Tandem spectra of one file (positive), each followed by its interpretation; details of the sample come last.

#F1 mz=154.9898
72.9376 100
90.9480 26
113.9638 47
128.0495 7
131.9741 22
Reads as inorganic or metal-containing ion. Observed at 6.7 min.

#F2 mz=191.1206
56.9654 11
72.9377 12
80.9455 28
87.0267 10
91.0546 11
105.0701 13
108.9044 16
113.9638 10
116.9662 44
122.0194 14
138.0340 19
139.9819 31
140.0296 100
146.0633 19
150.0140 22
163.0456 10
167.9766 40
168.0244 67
Neutral losses: C2H7N to 146.0633. Observed at 7.1 min.

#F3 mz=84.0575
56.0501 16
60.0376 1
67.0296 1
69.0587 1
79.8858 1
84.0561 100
By mass alone: 67.0296 C3H3N2+, 56.0501 C3H6N+. Observed at 6.7 min.

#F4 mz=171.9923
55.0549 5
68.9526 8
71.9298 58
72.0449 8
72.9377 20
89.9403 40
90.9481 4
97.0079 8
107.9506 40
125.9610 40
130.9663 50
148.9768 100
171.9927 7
Reads as inorganic or metal-containing ion. Observed at 6.6 min.

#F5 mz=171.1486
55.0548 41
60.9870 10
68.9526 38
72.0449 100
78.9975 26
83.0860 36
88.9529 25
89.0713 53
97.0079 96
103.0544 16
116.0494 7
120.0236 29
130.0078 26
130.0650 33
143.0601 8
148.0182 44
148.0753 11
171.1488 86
Ion C9H19N2O+, likely [M+H]+ of C9H18N2O; structure open. Observed at 6.7 min.

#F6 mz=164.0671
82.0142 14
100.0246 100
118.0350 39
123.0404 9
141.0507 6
Reads as magnesium adduct ion (MgC6H10N3O+). Observed at 6.8 min.

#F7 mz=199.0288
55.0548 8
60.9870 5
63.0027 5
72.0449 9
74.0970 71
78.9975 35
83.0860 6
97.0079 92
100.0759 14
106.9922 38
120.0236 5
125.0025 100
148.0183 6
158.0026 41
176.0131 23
By mass alone: 72.0449 C3H6NO+, 55.0548 C4H7+. Observed at 7.0 min.

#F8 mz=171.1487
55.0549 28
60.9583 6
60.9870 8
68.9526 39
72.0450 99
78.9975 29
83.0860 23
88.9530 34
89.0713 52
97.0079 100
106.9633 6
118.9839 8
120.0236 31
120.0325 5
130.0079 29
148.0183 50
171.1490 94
The ion is C9H19N2O+. Some main peaks are unassigned, so the spectrum may be mixed. Observed at 6.9 min.

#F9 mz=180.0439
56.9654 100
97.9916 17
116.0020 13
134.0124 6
Reads as calcium adduct ion (CaC6H10N3O+). Observed at 6.6 min.

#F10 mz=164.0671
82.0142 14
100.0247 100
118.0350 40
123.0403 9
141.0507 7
Reads as magnesium adduct ion (MgC6H10N3O+). Observed at 7.0 min.

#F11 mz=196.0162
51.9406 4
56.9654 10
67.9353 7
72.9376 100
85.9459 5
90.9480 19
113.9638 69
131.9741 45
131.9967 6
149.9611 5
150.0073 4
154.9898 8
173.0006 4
Reads as inorganic or metal-containing ion. Observed at 7.0 min.

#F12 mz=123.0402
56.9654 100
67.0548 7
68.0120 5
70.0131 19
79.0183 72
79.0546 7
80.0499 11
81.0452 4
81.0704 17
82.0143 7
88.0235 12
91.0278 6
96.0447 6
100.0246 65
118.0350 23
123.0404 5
By mass alone: 67.0548 C5H7+. Observed at 7.0 min.

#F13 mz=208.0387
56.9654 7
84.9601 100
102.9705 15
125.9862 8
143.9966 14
Reads as inorganic or metal-containing ion. Observed at 6.8 min.

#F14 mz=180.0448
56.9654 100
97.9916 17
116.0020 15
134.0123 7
Reads as calcium adduct ion (CaC6H10N3O+). Observed at 6.9 min.

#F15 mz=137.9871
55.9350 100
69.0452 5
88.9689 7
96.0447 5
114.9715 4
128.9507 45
Reads as inorganic or metal-containing ion. Observed at 7.0 min.

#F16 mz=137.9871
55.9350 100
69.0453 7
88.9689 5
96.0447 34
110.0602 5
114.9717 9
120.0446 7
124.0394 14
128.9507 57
Reads as inorganic or metal-containing ion. Observed at 6.7 min.

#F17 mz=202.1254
55.0549 15 C4H7+
55.9350 7
56.0501 5 C3H6N+
56.9654 11
65.0061 16 CH5OS+
67.0548 14 C5H7+
69.0704 9 C5H9+
79.0547 22 C6H7+
81.0703 11 C6H9+
82.0656 19 C5H8N+
91.0546 9 C7H7+
93.0702 39 C7H9+
95.0858 10 C7H11+
96.0811 21 C6H10N+
101.9502 6
121.1014 6 C9H13+ (CH7NOS lost)
138.1276 43 C9H16N+ (CH4OS lost)
202.1257 100 precursor
Tentatively 9-methanesulfinylnonanenitrile, C[S+]([O-])CCCCCCCCC#N (C10H19NOS, [M+H]+). Class: Sulfoxides. Observed at 7.0 min.
Candidates for C10H19NOS [M+H]+, with the chance of each: 0.66 9-methanesulfinylnonanenitrile, C[S+]([O-])CCCCCCCCC#N; 0.34 none of these

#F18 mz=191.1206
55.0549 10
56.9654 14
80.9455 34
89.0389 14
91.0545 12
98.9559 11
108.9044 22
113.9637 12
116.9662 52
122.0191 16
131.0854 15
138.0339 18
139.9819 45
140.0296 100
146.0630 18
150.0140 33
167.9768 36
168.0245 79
Neutral losses: C2H7N to 146.0630. By mass alone: 55.0549 C4H7+. Observed at 6.7 min.

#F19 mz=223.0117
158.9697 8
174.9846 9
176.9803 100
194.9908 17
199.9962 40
Reads as metal adduct ion. Observed at 6.7 min.

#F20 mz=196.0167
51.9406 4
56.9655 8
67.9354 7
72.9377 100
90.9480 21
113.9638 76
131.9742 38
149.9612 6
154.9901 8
Reads as inorganic or metal-containing ion. Observed at 6.7 min.

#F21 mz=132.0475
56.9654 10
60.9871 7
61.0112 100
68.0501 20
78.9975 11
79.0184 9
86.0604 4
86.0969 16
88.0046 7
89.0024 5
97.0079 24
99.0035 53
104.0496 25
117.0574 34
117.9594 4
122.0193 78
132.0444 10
The ion is C5H10NOS+. May be an in-source fragment. Observed at 6.7 min.

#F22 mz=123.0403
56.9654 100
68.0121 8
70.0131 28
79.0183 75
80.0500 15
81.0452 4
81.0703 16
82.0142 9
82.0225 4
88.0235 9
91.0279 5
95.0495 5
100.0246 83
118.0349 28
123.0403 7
Unassigned. Observed at 6.6 min.

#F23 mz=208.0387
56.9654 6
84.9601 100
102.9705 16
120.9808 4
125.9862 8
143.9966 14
Reads as inorganic or metal-containing ion. Observed at 7.0 min.

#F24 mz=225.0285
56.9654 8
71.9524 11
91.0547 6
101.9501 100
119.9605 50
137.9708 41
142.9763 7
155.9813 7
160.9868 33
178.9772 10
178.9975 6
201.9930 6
Reads as inorganic or metal-containing ion. Observed at 6.9 min.

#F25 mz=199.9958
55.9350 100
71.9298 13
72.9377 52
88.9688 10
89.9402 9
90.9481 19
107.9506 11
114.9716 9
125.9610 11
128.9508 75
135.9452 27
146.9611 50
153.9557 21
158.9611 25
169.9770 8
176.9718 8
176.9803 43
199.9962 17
Reads as inorganic or metal-containing ion. Observed at 6.9 min.

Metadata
Species: Arabidopsis thaliana
Acquired on: Q Exactive
Method: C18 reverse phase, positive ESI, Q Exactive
Time: 1 h after wounding
Setting: ambient light
Genotype: wild type (Col)
Treatment: wounding
Extract: methanol-water (1:1)
Material: leaves
Data set: Athaliana WT mutant 0-6h positive mode
